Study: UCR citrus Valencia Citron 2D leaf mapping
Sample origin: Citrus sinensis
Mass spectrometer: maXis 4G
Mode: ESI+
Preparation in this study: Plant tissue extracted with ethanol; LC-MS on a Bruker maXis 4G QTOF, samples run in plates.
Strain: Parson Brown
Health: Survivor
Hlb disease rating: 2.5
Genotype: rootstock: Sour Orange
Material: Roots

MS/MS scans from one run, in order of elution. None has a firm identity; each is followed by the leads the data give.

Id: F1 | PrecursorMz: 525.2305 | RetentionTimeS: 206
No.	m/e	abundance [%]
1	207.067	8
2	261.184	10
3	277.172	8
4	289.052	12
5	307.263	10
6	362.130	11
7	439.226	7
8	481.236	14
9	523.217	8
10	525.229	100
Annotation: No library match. No formula scored well. Precursor loses CO2 to 481.236, C3H2O3 to 439.226.

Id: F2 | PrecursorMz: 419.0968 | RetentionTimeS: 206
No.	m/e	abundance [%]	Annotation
1	105.032	100	C7H5O+
2	106.036	7
3	123.044	10	C7H7O2+
4	129.019	5
5	251.050	13
6	252.086	4
7	279.049	8	C13H11O7+
8	297.062	14
9	383.067	9
10	401.092	6
Annotation: Tentative composition C20H19O10+. A better scan would help confirm this.

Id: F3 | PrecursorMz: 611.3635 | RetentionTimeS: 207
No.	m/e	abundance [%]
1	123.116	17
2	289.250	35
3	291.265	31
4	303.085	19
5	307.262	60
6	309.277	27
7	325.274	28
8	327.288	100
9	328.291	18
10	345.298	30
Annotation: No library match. No formula scored well. Fragments with one fitting formula: 123.116 C9H15+.

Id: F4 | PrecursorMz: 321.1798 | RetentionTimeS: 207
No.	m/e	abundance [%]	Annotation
1	86.094	11
2	120.080	35	C8H10N+
3	128.105	30	C7H14NO+
4	156.098	25
5	157.106	8
6	166.050	8	C8H8NO3+
7	166.085	100	C9H12NO2+
8	191.019	10
9	281.076	8
10	314.130	8
Annotation: Tentative composition C17H25N2O4+. Class: Carboxylic acids and derivatives.
Chance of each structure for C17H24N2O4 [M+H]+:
0.20 CC(=O)NC(CC(C)C)C(=O)NC(Cc1ccccc1)C(=O)O
0.03 CCC(C)C(NC(C)=O)C(=O)NC(Cc1ccccc1)C(=O)O (in silico)
0.77 none of these

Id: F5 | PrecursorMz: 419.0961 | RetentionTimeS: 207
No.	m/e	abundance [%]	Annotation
1	95.048	3
2	105.033	100	C7H5O+
3	106.035	11
4	123.042	6	C7H7O2+
5	251.055	12	C12H11O6+
6	273.131	2
7	279.051	9
8	297.061	9
9	383.081	3
10	401.077	5
Annotation: Tentative composition C20H19O10+. A better scan would help confirm this.

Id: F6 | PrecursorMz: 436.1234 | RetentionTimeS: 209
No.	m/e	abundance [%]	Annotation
1	105.032	14	C7H5O+
2	251.054	4
3	273.148	5	C17H21O3+
4	274.070	100	C14H12NO5+
5	275.074	16
6	291.156	4
7	297.057	7	C13H13O8+
8	315.141	3
9	425.114	3
10	436.124	70	precursor
Annotation: The ion is C20H22NO10+. A better scan would help confirm this.

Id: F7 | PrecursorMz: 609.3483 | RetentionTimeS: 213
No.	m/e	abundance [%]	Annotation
1	123.118	35
2	137.131	46	C10H17+
3	139.112	34
4	207.065	53
5	289.251	86	C20H33O+
6	303.089	49	C9H19O11+
7	307.262	91	C20H35O2+
8	325.271	55	C20H37O3+
9	343.281	100	C20H39O4+
10	362.122	45
Annotation: Tentative composition C29H53O13+. This ion alone may not settle the call.

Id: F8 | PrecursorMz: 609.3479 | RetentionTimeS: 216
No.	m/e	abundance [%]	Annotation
1	123.116	20	C9H15+
2	277.254	15
3	289.250	64	C20H33O+
4	305.245	23	C20H33O2+
5	307.261	100	C20H35O2+
6	323.256	30	C20H35O3+
7	325.272	56	C20H37O3+
8	326.275	22
9	343.282	26	C20H39O4+
10	555.317	17
Annotation: Likely formula C29H52O13 ([M+H]+, ion C29H53O13+). This ion alone may not settle the call.

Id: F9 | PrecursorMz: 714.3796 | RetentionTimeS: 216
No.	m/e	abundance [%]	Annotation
1	169.134	23
2	197.127	26	C10H17N2O2+
3	207.064	12
4	322.141	11
5	369.175	11
6	490.261	10
7	500.251	10
8	518.257	12
9	597.298	10
10	714.380	100	precursor
Annotation: Likely formula C35H51N7O9 ([M+H]+, ion C35H52N7O9+). Class: Carboxylic acids and derivatives. A better scan would help confirm this.
Chance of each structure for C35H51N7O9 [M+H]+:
0.19 CC(C)C1NC(=O)C2CCCN2C(=O)C(C(C)C)NC(=O)C2CCCN2C(=O)C(C(C)O)NC(=O)CNC(=O)C(Cc2ccc(O)cc2)NC1=O (in silico)
0.81 none of these

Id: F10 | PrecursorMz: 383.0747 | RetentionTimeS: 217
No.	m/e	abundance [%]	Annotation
1	77.039	2
2	95.049	4	C6H7O+
3	105.032	100	C7H5O+
4	106.035	12
5	167.074	3
6	309.112	2
7	381.094	3
8	383.074	40	precursor
Annotation: Tentative composition C20H15O8+. Possibly formed in the source.

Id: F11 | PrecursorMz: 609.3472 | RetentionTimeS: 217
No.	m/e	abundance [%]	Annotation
1	123.114	28
2	207.065	37	C11H11O4+
3	289.251	63	C20H33O+
4	305.246	42	C20H33O2+
5	307.263	100	C20H35O2+
6	308.263	25
7	323.257	47	C20H35O3+
8	325.272	67	C20H37O3+
9	343.283	24	C20H39O4+
10	361.091	30	C11H21O13+
Annotation: Likely formula C29H52O13 ([M+H]+, ion C29H53O13+). This ion alone may not settle the call.

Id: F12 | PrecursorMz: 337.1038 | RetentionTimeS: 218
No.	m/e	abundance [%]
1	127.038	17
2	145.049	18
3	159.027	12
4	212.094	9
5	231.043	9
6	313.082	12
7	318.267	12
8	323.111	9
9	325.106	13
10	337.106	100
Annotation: Tentative composition C20H17O5+. A better scan would help confirm this.

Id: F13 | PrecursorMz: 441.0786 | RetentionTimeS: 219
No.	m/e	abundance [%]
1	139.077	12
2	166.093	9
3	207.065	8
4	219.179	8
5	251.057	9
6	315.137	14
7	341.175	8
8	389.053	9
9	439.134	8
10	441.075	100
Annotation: The ion is C20H18NaO10+. This ion alone may not settle the call.

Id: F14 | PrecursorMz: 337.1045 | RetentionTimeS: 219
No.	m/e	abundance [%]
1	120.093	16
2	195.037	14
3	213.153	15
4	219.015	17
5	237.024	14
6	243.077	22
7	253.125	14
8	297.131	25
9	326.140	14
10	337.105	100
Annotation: Tentative composition C20H17O5+. A better scan would help confirm this. Much of the strong signal is not assigned to this ion.

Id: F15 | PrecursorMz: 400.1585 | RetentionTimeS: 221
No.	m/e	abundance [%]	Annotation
1	134.058	100	C8H8NO+
2	135.061	10
3	152.068	3
4	296.110	25	C14H18NO6+
5	297.111	3
6	400.159	31	precursor
Annotation: Tentative composition C18H26NO9+.
Chance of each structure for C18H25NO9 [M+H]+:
0.11 CNc1ccccc1C(=O)OCC1OC(OC(C)(C)C(=O)O)C(O)C(O)C1O (in silico)
0.89 none of these

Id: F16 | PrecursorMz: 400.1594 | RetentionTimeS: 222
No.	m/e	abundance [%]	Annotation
1	116.048	4	C8H6N+
2	134.059	100	C8H8NO+
3	135.062	9
4	152.070	7	C8H10NO2+
5	296.112	21	C14H18NO6+
6	297.117	5
7	400.160	25	precursor
Annotation: Tentative composition C18H26NO9+.
Chance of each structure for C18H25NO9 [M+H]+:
0.11 CNc1ccccc1C(=O)OCC1OC(OC(C)(C)C(=O)O)C(O)C(O)C1O (in silico)
0.89 none of these

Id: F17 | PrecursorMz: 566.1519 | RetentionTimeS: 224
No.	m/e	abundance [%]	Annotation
1	256.058	8	C14H10NO4+
2	257.067	10
3	284.055	3
4	285.064	4
5	288.049	6	C14H10NO6+
6	301.070	6	C16H13O6+
7	303.074	17
8	318.096	100	C16H16NO6+
9	319.099	15
10	566.151	45	precursor
Annotation: Likely formula C25H27NO14 ([M+H]+, ion C25H28NO14+).

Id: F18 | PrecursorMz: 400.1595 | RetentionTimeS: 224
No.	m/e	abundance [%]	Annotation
1	134.059	100	C8H8NO+
2	152.070	9	C8H10NO2+
3	177.055	7
4	183.035	7
5	231.076	6
6	296.114	21
7	309.107	6
8	328.676	8
9	369.103	12
10	400.158	45	precursor
Annotation: Tentative composition C18H26NO9+. A better scan would help confirm this.

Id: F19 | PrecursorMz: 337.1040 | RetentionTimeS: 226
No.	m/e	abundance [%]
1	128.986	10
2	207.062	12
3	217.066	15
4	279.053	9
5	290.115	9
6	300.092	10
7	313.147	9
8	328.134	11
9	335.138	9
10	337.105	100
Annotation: Tentative composition C20H17O5+. A better scan would help confirm this.

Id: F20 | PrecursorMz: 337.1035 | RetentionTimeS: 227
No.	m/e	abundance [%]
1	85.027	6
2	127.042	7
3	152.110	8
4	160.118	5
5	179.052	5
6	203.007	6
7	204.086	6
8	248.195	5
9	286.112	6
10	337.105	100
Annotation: Tentative composition C20H17O5+. A better scan would help confirm this.

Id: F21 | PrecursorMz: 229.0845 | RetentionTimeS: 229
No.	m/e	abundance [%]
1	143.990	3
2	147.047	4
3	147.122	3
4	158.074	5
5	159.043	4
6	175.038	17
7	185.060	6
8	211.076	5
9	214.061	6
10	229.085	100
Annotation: The ion is C14H13O3+.

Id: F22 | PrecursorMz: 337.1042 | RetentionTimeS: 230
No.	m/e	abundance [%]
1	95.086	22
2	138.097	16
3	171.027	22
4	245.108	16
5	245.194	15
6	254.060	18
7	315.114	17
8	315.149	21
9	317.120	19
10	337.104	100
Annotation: Tentative composition C20H17O5+. A better scan would help confirm this. Much of the strong signal is not assigned to this ion.

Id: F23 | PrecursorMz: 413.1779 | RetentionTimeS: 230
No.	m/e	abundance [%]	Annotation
1	125.058	5	C7H9O2+
2	143.071	5
3	187.108	4
4	205.121	14	C13H17O2+
5	215.104	7	C14H15O2+
6	216.108	4
7	227.090	4	C11H15O5+
8	233.115	16	C14H17O3+
9	251.126	11	C14H19O4+
10	413.178	100	precursor
Annotation: Tentative composition C20H29O9+.
Chance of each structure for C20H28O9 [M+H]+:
0.10 Cc1c(O)c2c(c(O)c1CCOC1OC(CO)C(O)C(O)C1O)C(=O)C(C)(C)C2
0.90 none of these

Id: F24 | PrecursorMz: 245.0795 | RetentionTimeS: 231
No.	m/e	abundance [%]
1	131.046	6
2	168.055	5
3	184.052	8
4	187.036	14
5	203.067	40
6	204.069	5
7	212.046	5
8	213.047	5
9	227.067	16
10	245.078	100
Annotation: Likely formula C14H12O4 ([M+H]+, ion C14H13O4+).

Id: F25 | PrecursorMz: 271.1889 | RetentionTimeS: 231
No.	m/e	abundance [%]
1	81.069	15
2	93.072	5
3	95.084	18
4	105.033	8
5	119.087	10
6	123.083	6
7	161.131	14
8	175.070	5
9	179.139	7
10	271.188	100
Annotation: Tentative composition C15H27O4+.

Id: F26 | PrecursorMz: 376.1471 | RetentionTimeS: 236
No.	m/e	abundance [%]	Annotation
1	130.064	16	C9H8N+
2	131.068	2
3	170.060	4	C11H8NO+
4	243.042	1
5	312.119	1
6	321.117	1
7	345.058	1
8	362.146	1
9	367.139	1
10	376.147	100	precursor
Annotation: Tentative composition C22H22N3OS+. A better scan would help confirm this.

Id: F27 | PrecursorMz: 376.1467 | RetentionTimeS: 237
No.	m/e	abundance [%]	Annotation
1	130.064	25	C9H8N+
2	131.067	3
3	170.057	5	C11H8NO+
4	282.082	1
5	312.119	1
6	321.110	1
7	324.118	1
8	362.148	2
9	365.127	1
10	376.147	100	precursor
Annotation: Tentative composition C22H22N3OS+. A better scan would help confirm this.

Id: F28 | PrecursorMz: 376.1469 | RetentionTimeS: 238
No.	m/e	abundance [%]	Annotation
1	130.064	16	C9H8N+
2	131.063	2	C5H11N2S+
3	170.060	5	C11H8NO+
4	311.113	1	C21H15N2O+ loss of CH7NS
5	312.120	3
6	322.130	1	C22H16N3+ loss of H6OS
7	323.104	1
8	362.155	2
9	367.142	1
10	376.148	100	precursor
Annotation: Tentative composition C22H22N3OS+. A better scan would help confirm this.

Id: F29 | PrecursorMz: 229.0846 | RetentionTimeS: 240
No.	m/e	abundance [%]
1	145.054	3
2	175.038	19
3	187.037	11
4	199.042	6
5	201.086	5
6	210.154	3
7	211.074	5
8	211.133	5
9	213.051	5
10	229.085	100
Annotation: Tentative composition C14H13O3+.

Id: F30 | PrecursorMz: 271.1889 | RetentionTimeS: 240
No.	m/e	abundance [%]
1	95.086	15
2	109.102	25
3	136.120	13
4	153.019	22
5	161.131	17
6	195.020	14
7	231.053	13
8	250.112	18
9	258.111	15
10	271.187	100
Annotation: Tentative composition C15H27O4+. A better scan would help confirm this.

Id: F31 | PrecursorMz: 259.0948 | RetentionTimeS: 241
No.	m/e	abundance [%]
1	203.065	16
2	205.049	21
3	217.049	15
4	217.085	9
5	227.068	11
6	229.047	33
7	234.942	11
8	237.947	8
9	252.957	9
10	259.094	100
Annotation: Likely formula C15H14O4 ([M+H]+, ion C15H15O4+).

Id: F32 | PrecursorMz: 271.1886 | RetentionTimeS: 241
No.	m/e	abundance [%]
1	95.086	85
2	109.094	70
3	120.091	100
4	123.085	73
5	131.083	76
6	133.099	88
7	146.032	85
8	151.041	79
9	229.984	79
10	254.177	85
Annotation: Tentative composition C15H27O4+. A better scan would help confirm this.

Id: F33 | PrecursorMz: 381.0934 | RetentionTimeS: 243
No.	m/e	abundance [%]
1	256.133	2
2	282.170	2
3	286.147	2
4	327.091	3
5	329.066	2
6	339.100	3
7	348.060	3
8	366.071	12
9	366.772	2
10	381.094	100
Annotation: Tentative composition C19H18NaO7+.

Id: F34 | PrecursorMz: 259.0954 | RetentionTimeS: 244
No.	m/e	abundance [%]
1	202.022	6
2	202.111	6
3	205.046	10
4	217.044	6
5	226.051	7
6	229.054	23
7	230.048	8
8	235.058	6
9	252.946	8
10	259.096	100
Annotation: The ion is C15H15O4+. A better scan would help confirm this.
